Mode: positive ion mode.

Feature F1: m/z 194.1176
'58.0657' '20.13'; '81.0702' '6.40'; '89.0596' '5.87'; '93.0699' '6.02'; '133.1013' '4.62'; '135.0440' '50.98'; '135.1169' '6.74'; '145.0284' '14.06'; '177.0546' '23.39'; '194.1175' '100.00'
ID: Tentative composition C11H16NO2+. RT 176 s.
Candidates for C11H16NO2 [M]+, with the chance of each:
(4-carboxyphenyl)methyl-trimethylazanium, C[N+](C)(C)Cc1ccc(C(=O)O)cc1 (16%)
not listed (84%)
Peaks:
194.1175 = C11H16NO2+ precursor
135.1169 = C10H15+ (CHNO2 lost)
135.0440 = C8H7O2+ (C3H9N lost)
133.1013 = C10H13+ (CH3NO2 lost)
93.0699 = C7H9+
81.0702 = C6H9+
58.0657 = C3H8N+

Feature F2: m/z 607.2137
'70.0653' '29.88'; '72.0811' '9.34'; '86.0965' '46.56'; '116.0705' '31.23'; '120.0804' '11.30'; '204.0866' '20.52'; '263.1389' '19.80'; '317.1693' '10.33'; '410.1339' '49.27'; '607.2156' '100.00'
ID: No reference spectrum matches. Formula: undetermined. By mass alone: 120.0804 C8H10N+, 116.0705 C5H10NO2+, 86.0965 C5H12N+, 72.0811 C4H10N+, 70.0653 C4H8N+. Commonly read as 120.0804 (phenylalanine immonium), 86.0965 (leucine or isoleucine immonium), 70.0653 (proline immonium), though other structures fit. RT 193 s.

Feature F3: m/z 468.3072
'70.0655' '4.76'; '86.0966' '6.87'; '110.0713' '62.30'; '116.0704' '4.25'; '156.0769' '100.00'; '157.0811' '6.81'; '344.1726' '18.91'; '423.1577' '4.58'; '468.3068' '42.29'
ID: C24H42N3O6+; most likely C24H41N3O6 as [M+H]+. No structure assigned. Likely class: Carboxylic acids and derivatives. This scan alone may not settle the call. RT 179 s.
Peaks:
468.3068 = C24H42N3O6+ precursor
156.0769 = C6H10N3O2+
116.0704 = C5H10NO2+
110.0713 = C5H8N3+
86.0966 = C5H12N+
70.0655 = C4H8N+

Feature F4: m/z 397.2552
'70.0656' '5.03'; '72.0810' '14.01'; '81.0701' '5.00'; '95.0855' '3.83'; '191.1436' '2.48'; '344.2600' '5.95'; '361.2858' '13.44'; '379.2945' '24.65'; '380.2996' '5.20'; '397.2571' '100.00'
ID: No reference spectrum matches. Formula: undetermined. By mass alone: 95.0855 C7H11+, 81.0701 C6H9+, 72.0810 C4H10N+, 70.0656 C4H8N+. Commonly read as 70.0656 (proline immonium), though other structures fit. RT 178 s.

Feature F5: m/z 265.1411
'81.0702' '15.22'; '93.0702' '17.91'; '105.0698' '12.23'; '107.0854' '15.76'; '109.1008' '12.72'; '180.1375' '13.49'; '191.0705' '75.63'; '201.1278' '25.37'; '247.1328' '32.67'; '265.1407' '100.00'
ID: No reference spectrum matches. Formula: undetermined. By mass alone: 109.1008 C8H13+, 107.0854 C8H11+, 93.0702 C7H9+, 81.0702 C6H9+. RT 183 s.

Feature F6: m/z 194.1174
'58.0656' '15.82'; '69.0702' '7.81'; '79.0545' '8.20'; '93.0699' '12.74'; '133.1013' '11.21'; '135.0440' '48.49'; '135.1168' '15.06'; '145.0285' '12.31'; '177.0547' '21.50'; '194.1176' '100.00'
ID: Tentative composition C11H16NO2+. RT 165 s.
Candidates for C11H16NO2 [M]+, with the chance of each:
(4-carboxyphenyl)methyl-trimethylazanium, C[N+](C)(C)Cc1ccc(C(=O)O)cc1 (16%)
not listed (84%)
Peaks:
194.1176 = C11H16NO2+ precursor
135.1168 = C10H15+ (CHNO2 lost)
135.0440 = C8H7O2+ (C3H9N lost)
133.1013 = C10H13+ (CH3NO2 lost)
93.0699 = C7H9+
79.0545 = C6H7+
69.0702 = C5H9+
58.0656 = C3H8N+

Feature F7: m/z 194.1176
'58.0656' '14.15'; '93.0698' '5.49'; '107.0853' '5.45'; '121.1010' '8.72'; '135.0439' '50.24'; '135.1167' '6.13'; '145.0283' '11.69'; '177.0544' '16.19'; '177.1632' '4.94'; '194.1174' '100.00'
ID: Tentative composition C11H16NO2+. RT 190 s.
Candidates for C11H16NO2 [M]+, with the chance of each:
(4-carboxyphenyl)methyl-trimethylazanium, C[N+](C)(C)Cc1ccc(C(=O)O)cc1 (16%)
not listed (84%)
Peaks:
194.1174 = C11H16NO2+ precursor
135.1167 = C10H15+ (CHNO2 lost)
135.0439 = C8H7O2+ (C3H9N lost)
121.1010 = C9H13+ (C2H3NO2 lost)
107.0853 = C8H11+ (C3H5NO2 lost)
93.0698 = C7H9+
58.0656 = C3H8N+

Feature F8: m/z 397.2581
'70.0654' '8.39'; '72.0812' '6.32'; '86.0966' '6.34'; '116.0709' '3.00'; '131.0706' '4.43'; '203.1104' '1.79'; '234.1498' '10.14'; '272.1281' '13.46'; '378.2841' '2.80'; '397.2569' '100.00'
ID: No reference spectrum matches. Formula: undetermined. By mass alone: 116.0709 C5H10NO2+, 86.0966 C5H12N+, 72.0812 C4H10N+, 70.0654 C4H8N+. Commonly read as 86.0966 (leucine or isoleucine immonium), 70.0654 (proline immonium), though other structures fit. RT 165 s.

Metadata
Organism or sample type: Mus musculus
MS platform: Q Exactive
Study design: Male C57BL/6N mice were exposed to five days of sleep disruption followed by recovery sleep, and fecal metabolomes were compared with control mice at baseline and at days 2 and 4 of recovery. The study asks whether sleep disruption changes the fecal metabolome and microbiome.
Material: feces
Method: C18 UHPLC, Q Exactive, positive mode
Strain: C57BL/6N
Study: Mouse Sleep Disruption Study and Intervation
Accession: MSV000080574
